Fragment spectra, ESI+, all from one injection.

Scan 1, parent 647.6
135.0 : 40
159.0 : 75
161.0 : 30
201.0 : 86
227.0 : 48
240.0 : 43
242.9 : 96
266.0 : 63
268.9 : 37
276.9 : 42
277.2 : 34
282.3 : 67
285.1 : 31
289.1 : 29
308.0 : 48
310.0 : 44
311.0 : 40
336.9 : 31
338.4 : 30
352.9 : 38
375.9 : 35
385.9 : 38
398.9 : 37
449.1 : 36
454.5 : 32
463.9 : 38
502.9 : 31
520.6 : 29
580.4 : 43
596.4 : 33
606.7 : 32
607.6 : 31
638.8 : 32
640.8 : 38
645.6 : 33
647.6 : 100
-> Reads as inorganic or metal-containing ion. Eluted at 698 s.

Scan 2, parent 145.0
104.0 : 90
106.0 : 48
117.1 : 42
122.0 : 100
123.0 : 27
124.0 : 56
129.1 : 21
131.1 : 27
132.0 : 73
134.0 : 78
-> Reads as inorganic or metal-containing ion. A better scan would help confirm this. Eluted at 717 s.

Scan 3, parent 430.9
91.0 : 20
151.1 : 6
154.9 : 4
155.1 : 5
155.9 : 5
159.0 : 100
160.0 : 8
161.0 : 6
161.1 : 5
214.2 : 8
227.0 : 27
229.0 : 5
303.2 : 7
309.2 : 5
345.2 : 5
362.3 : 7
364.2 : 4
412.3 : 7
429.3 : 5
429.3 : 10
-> Reads as inorganic or metal-containing ion. Eluted at 701 s.

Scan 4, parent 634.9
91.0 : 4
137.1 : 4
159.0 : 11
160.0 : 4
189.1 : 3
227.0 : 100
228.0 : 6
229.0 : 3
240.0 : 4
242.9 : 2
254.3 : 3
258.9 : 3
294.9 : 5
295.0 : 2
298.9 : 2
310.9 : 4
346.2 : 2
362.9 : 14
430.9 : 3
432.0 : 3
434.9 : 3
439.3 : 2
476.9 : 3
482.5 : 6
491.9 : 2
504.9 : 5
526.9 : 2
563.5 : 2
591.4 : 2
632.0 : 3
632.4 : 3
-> Reads as inorganic or metal-containing ion. Eluted at 719 s.

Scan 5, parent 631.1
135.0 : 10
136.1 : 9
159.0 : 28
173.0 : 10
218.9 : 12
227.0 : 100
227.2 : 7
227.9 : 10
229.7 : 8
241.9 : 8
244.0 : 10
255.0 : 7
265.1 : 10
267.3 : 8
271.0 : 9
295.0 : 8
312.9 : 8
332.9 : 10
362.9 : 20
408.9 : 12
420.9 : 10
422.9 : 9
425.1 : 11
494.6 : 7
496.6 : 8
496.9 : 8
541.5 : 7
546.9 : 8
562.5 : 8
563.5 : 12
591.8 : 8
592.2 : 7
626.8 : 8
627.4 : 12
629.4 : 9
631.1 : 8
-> Reads as inorganic or metal-containing ion. Eluted at 666 s.

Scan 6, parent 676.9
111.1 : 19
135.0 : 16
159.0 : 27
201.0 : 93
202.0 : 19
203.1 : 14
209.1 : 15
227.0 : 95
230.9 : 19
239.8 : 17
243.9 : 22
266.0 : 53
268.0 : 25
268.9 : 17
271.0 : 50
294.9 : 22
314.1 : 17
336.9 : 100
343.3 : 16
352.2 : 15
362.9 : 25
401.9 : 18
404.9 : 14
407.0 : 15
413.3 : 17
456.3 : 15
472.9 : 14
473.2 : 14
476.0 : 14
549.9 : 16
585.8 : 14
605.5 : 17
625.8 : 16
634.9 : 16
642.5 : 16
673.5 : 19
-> Reads as inorganic or metal-containing ion. Eluted at 718 s.

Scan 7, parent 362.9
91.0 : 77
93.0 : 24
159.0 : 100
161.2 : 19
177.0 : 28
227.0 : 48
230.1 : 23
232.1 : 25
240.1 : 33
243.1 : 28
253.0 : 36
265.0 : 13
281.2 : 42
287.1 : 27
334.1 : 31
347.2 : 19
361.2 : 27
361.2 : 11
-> Reads as inorganic or metal-containing ion. A better scan would help confirm this. Eluted at 667 s.

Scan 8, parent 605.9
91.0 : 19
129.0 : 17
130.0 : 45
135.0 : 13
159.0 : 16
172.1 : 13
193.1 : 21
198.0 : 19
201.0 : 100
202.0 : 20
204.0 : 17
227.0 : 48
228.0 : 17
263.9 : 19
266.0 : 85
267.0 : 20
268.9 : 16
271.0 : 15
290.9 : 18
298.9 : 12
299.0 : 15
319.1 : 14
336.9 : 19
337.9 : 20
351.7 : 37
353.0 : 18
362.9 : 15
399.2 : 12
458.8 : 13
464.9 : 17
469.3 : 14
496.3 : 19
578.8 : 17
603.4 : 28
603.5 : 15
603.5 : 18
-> Reads as inorganic or metal-containing ion. Eluted at 693 s.

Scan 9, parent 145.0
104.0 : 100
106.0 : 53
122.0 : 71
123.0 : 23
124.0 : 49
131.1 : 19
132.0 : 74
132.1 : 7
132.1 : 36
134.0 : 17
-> Reads as inorganic or metal-containing ion. Eluted at 688 s.

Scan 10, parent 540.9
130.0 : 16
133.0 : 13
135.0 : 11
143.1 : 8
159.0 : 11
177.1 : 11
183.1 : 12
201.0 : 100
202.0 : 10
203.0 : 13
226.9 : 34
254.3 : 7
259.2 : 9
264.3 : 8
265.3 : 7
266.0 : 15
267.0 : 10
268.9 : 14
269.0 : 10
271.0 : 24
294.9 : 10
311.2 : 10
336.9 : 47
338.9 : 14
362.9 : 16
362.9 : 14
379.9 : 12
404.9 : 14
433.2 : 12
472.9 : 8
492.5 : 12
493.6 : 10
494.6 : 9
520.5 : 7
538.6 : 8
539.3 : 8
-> Reads as inorganic or metal-containing ion. Eluted at 665 s.

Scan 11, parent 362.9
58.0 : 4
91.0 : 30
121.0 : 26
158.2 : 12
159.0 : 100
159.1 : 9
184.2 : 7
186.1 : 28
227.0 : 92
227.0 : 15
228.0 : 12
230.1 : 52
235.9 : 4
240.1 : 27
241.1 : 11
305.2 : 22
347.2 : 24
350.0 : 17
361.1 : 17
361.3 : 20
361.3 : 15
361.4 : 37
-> Reads as inorganic or metal-containing ion. A better scan would help confirm this. Eluted at 701 s.

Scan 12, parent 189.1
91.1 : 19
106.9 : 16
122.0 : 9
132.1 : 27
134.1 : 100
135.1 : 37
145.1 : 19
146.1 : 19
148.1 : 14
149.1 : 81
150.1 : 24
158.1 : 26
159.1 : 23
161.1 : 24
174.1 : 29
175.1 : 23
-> Composition C12H17N2+; not identified further. A better scan would help confirm this. Eluted at 715 s.

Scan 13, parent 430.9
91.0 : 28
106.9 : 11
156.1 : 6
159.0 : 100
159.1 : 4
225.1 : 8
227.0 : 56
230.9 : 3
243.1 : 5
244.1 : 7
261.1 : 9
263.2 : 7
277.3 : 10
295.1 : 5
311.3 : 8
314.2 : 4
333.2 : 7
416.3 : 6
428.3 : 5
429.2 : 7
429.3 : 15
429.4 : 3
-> Reads as inorganic or metal-containing ion. Eluted at 671 s.

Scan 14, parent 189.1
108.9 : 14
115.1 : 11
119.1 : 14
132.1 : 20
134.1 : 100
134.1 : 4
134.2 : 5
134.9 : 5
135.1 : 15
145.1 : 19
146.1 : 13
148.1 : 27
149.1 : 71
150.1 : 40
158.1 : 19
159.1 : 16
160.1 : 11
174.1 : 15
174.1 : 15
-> Composition C12H17N2+; not identified further. Eluted at 680 s.

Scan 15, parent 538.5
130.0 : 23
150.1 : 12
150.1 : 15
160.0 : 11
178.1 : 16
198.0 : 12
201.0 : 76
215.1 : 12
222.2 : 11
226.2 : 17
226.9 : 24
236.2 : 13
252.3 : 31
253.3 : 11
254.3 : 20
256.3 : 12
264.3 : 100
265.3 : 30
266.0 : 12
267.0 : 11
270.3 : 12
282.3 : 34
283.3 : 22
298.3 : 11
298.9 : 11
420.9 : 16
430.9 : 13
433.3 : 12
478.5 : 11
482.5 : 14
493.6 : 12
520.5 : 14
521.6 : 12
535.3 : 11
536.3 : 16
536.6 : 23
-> Likely the lipid Cer 34:1;O2 (C34H67NO3, [M+H]+). Eluted at 662 s.

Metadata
Organism: Homo sapiens
Acquired on: maXis
Sample metadata: extract: ethyl acetate then methanol; clinical group: cystic fibrosis; method: maXis qTOF, positive mode; material: sputum
Data set: 4y longitudinal
Repository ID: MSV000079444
